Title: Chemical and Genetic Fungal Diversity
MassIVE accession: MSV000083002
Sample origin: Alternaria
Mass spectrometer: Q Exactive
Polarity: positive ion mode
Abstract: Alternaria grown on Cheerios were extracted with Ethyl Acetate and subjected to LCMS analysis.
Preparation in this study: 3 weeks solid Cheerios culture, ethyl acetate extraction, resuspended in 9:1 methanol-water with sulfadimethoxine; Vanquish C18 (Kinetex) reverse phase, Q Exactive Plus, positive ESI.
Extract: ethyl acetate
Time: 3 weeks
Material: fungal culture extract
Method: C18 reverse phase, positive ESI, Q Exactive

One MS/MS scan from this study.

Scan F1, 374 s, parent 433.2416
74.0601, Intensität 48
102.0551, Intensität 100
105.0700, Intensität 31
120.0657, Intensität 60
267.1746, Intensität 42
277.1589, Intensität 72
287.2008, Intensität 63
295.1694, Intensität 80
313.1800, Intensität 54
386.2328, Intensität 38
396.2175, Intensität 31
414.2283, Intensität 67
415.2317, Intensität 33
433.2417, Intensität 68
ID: Ion formula probably C24H34NO6+. What was isolated is the M+1 isotope of that ion.
